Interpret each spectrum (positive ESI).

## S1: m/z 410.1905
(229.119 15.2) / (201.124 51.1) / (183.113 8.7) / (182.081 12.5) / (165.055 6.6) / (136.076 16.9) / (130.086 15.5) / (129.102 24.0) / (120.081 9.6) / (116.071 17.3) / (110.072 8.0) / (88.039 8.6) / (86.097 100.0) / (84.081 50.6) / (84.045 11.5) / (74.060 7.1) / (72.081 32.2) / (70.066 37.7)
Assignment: Tentatively Asp-Ile-Tyr, CCC(C)C(NC(=O)C(N)CC(=O)O)C(=O)NC(Cc1ccc(O)cc1)C(=O)O or a related isomer (C19H27N3O7, [M+H]+). Estimated probability 0.52. Retention time: 1.8 min.
Peak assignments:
70.066 C4H8N+
72.081 C4H10N+
74.060 C3H8NO+
84.045 C4H6NO+
84.081 C5H10N+
86.097 C5H12N+
88.039 C3H6NO2+
110.072 C5H8N3+
116.071 C5H10NO2+
136.076 C8H10NO+
165.055 C9H9O3+
182.081 C9H12NO3+
183.113 C9H15N2O2+
201.124 C9H17N2O3+
229.119 C10H17N2O4+
Structure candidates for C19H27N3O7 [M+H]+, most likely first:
Asp-Ile-Tyr, CCC(C)C(NC(=O)C(N)CC(=O)O)C(=O)NC(Cc1ccc(O)cc1)C(=O)O 0.32
Asp-Leu-Tyr, CC(C)CC(NC(=O)C(N)CC(=O)O)C(=O)NC(Cc1ccc(O)cc1)C(=O)O 0.08
none of these 0.60

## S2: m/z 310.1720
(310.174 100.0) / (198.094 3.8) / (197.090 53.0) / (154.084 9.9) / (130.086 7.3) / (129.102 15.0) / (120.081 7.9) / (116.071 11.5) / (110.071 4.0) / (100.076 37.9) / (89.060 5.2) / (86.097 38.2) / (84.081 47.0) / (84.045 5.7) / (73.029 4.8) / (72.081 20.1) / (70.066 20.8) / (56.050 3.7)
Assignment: Likely formula C13H25N3O4 ([M+Na]+, ion C13H25N3NaO4+). Estimated probability 0.90. Retention time: 1.8 min.
Peak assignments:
56.050 C3H6N+
70.066 C4H8N+
72.081 C4H10N+
73.029 C3H5O2+
84.045 C4H6NO+
84.081 C5H10N+
86.097 C5H12N+
89.060 C4H9O2+
100.076 C5H10NO+
110.071 C5H8N3+
116.071 C5H10NO2+
154.084 C6H13NNaO2+
197.090 C7H14N2NaO3+
310.174 C13H25N3NaO4+ (precursor)

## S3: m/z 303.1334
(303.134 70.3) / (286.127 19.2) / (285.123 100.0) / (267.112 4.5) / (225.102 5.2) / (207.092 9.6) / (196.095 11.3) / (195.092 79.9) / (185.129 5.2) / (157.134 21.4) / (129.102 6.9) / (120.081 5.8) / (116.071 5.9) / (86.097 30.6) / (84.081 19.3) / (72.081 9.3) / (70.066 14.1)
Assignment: [M+H]+ of C16H18N2O4; best candidate, uncertain: Aspergillspin B, OCC(O)C(O)CC(O)c1nccc2c1[nH]c1ccccc12. Estimated probability 0.65. Retention time: 1.7 min.
Peak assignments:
70.066 C4H8N+
72.081 C4H10N+
84.081 C5H10N+
86.097 C5H12N+
116.071 C5H10NO2+
195.092 C13H11N2+
207.092 C14H11N2+ (loss of C2H8O4)
225.102 C14H13N2O+ (loss of C2H6O3)
267.112 C16H15N2O2+ (loss of 2 H2O)
285.123 C16H17N2O3+ (loss of H2O)
303.134 C16H19N2O4+ (precursor)
Structure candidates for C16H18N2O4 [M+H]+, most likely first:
Aspergillspin B, OCC(O)C(O)CC(O)c1nccc2c1[nH]c1ccccc12 0.65
none of these 0.35

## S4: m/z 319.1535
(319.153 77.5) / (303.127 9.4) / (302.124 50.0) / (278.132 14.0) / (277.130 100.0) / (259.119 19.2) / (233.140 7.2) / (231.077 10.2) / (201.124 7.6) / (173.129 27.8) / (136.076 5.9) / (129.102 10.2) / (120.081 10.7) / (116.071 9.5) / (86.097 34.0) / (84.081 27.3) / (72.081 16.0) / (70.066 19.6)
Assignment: Ion formula probably C14H19N6O3+. A better scan would help confirm this. Estimated probability 0.68. Retention time: 1.6 min.
Peak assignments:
70.066 C4H8N+
72.081 C4H10N+
84.081 C5H10N+
86.097 C5H12N+
116.071 C5H10NO2+
136.076 C8H10NO+
231.077 C12H11N2O3+ (loss of C2H8N4)
233.140 C12H17N4O+ (loss of C2H2N2O2)
259.119 C13H15N4O2+ (loss of CH4N2O)
277.130 C13H17N4O3+ (loss of CH2N2)
302.124 C14H16N5O3+ (loss of NH3)
319.153 C14H19N6O3+ (precursor)

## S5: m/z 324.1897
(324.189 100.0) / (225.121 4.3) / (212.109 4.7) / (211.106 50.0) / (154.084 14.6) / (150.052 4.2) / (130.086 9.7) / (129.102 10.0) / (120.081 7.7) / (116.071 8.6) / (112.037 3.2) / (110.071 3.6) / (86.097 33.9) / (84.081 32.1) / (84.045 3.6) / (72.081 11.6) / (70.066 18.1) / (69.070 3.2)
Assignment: Likely formula C14H27N3O4 ([M+Na]+, ion C14H27N3NaO4+). Estimated probability 0.79. Retention time: 1.8 min.
Peak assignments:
69.070 C5H9+
70.066 C4H8N+
72.081 C4H10N+
84.045 C4H6NO+
84.081 C5H10N+
86.097 C5H12N+
110.071 C5H8N3+
112.037 C3H7NNaO2+
116.071 C5H10NO2+
154.084 C6H13NNaO2+
211.106 C8H16N2NaO3+
225.121 C9H18N2NaO3+ (loss of C5H9NO)
324.189 C14H27N3NaO4+ (precursor)

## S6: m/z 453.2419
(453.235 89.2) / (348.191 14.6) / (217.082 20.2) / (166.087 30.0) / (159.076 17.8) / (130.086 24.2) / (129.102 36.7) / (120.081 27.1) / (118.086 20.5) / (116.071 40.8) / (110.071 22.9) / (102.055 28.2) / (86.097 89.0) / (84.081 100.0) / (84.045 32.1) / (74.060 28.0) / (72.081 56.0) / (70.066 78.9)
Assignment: Small ions: 159.076 C6H11N2O3+, 118.086 C5H12NO2+, 116.071 C5H10NO2+, 102.055 C4H8NO2+, 86.097 C5H12N+, 84.081 C5H10N+, 84.045 C4H6NO+, 74.060 C3H8NO+, 72.081 C4H10N+, 70.066 C4H8N+. Often a marker: 86.097 (leucine or isoleucine immonium), 84.081 (lysine or pipecolate immonium), 84.045 (glutamate or glutamine fragment); isomers are possible. Formula candidates: C23H37N2O5S+ (96% of fragment height). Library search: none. Retention time: 1.7 min.

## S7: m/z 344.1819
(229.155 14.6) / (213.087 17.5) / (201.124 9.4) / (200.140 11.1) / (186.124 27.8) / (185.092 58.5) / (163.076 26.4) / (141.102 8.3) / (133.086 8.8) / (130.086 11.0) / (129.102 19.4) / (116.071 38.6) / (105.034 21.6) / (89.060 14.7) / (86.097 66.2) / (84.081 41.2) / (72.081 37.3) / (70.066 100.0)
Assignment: Likely formula C15H25N3O6 ([M+H]+, ion C15H26N3O6+). Estimated probability 0.88. Retention time: 1.7 min.
Peak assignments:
70.066 C4H8N+
72.081 C4H10N+
84.081 C5H10N+
86.097 C5H12N+
89.060 C4H9O2+
105.034 C7H5O+
116.071 C5H10NO2+
133.086 C6H13O3+
141.102 C7H13N2O+
163.076 C10H11O2+
185.092 C8H13N2O3+
186.124 C8H16N3O2+
200.140 C9H18N3O2+
201.124 C9H17N2O3+
213.087 C9H13N2O4+
229.155 C11H21N2O3+

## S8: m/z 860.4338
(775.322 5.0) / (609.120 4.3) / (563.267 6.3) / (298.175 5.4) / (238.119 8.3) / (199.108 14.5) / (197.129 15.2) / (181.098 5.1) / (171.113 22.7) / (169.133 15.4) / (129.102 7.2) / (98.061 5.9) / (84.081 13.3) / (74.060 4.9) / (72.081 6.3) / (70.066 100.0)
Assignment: Small ions: 98.061 C5H8NO+, 84.081 C5H10N+, 72.081 C4H10N+, 70.066 C4H8N+. Often a marker: 70.066 (proline immonium); isomers are possible. No formula scored well. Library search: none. Retention time: 1.6 min.

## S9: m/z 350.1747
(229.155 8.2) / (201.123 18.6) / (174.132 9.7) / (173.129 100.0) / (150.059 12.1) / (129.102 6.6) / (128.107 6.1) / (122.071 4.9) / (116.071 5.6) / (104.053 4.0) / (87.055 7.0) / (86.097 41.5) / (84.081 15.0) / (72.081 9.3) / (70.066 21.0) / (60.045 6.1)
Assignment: Likely formula C14H27N3O5S ([M+H]+, ion C14H28N3O5S+). Likely class: Carboxylic acids and derivatives. Estimated probability 0.99. Retention time: 1.7 min.
Peak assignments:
60.045 C2H6NO+
70.066 C4H8N+
72.081 C4H10N+
84.081 C5H10N+
86.097 C5H12N+
87.055 C3H7N2O+
104.053 C4H10NS+
116.071 C5H10NO2+
122.071 C6H8N3+
128.107 C7H14NO+
150.059 C5H12NO2S+
173.129 C8H17N2O2+
201.123 C9H17N2O3+
229.155 C11H21N2O3+
Structure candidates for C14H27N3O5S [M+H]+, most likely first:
Ser-Ile-Met, CCC(C)C(NC(=O)C(N)CO)C(=O)NC(CCSC)C(=O)O 0.30
Ser-Leu-Met, CSCCC(NC(=O)C(CC(C)C)NC(=O)C(N)CO)C(=O)O 0.16
none of these 0.54

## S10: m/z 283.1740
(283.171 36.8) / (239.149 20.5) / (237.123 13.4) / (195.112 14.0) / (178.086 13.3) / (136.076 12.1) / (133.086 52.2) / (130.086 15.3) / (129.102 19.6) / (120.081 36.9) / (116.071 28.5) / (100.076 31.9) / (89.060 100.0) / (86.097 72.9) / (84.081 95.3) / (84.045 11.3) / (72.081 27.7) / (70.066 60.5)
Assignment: Small ions: 116.071 C5H10NO2+, 89.060 C4H9O2+, 86.097 C5H12N+, 84.081 C5H10N+, 84.045 C4H6NO+, 72.081 C4H10N+, 70.066 C4H8N+. Often a marker: 89.060 (polyethylene glycol unit), 86.097 (leucine or isoleucine immonium), 84.081 (lysine or pipecolate immonium); isomers are possible. No formula scored well. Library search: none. Retention time: 1.7 min.

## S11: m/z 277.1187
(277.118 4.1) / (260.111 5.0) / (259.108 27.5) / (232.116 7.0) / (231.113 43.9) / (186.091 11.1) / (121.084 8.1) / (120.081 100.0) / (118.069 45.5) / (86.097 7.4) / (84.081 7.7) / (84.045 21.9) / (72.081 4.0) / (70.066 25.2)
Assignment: Tentatively 3-(5-benzyl-3,6-dioxopiperazin-2-yl)propanoic acid, O=C(O)CCC1NC(=O)C(Cc2ccccc2)NC1=O or a related isomer (C14H16N2O4, [M+H]+). Estimated probability 0.66. Retention time: 1.8 min.
Peak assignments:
70.066 C4H8N+
72.081 C4H10N+
84.045 C4H6NO+
84.081 C5H10N+
86.097 C5H12N+
186.091 C12H12NO+ (loss of C2H5NO3)
231.113 C13H15N2O2+ (loss of CH2O2)
259.108 C14H15N2O3+ (loss of H2O)
277.118 C14H17N2O4+ (precursor)
Structure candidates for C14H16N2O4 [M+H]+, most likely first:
3-(5-benzyl-3,6-dioxopiperazin-2-yl)propanoic acid, O=C(O)CCC1NC(=O)C(Cc2ccccc2)NC1=O 0.66
none of these 0.34

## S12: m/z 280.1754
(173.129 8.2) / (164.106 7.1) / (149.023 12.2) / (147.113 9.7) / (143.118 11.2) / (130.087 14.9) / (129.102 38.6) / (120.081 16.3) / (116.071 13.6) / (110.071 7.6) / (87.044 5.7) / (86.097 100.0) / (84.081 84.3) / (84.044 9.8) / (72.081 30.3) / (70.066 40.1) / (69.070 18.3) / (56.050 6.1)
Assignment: Ion formula probably C12H26NO6+. Another ion of the same compound would help confirm this. Estimated probability 0.84. Retention time: 1.7 min.
Peak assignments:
56.050 C3H6N+
69.070 C5H9+
70.066 C4H8N+
72.081 C4H10N+
84.044 C4H6NO+
84.081 C5H10N+
86.097 C5H12N+
87.044 C4H7O2+
116.071 C5H10NO2+
164.106 C10H14NO+

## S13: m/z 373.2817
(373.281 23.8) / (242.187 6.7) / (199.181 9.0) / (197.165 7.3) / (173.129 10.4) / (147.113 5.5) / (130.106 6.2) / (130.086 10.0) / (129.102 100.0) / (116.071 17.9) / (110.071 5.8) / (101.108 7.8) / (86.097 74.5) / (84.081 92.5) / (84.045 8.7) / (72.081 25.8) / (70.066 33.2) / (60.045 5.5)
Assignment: Tentatively Lys-Ile-Leu, CCC(C)C(NC(=O)C(N)CCCCN)C(=O)NC(CC(C)C)C(=O)O or a related isomer (C18H36N4O4, [M+H]+). Likely class: Polypeptides. Estimated probability 0.52. Retention time: 1.7 min.
Peak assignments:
60.045 C2H6NO+
70.066 C4H8N+
72.081 C4H10N+
84.045 C4H6NO+
84.081 C5H10N+
86.097 C5H12N+
101.108 C5H13N2+
110.071 C5H8N3+
116.071 C5H10NO2+
147.113 C6H15N2O2+
173.129 C8H17N2O2+
197.165 C11H21N2O+
199.181 C11H23N2O+
242.187 C12H24N3O2+
373.281 C18H37N4O4+ (precursor)

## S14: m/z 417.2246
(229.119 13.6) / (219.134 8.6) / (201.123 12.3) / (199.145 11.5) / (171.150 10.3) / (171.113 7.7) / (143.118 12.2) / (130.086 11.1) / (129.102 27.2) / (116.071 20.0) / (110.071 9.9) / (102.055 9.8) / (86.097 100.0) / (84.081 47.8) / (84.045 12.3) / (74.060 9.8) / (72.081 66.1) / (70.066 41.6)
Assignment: Small ions: 116.071 C5H10NO2+, 102.055 C4H8NO2+, 86.097 C5H12N+, 84.081 C5H10N+, 84.045 C4H6NO+, 74.060 C3H8NO+, 72.081 C4H10N+, 70.066 C4H8N+. Often a marker: 86.097 (leucine or isoleucine immonium), 84.081 (lysine or pipecolate immonium), 70.066 (proline immonium); isomers are possible. No formula scored well. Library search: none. Retention time: 1.6 min.

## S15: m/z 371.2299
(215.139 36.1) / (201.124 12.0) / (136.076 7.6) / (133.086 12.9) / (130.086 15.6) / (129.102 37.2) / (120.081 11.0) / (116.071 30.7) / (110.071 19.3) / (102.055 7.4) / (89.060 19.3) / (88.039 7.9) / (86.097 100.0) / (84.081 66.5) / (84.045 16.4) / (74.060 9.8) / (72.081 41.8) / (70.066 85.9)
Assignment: Likely formula C17H30N4O5 ([M+H]+, ion C17H31N4O5+). Another ion of the same compound would help confirm this. Estimated probability 0.70. Retention time: 1.8 min.
Peak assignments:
70.066 C4H8N+
72.081 C4H10N+
74.060 C3H8NO+
84.045 C4H6NO+
84.081 C5H10N+
86.097 C5H12N+
88.039 C3H6NO2+
102.055 C4H8NO2+
110.071 C5H8N3+
116.071 C5H10NO2+
136.076 C8H10NO+
201.124 C9H17N2O3+
215.139 C10H19N2O3+

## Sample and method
Organism: Mus musculus
MS platform: Q Exactive
Method: C18 UHPLC, Q Exactive, positive mode
Material: feces
Strain: C57BL/6N
Title: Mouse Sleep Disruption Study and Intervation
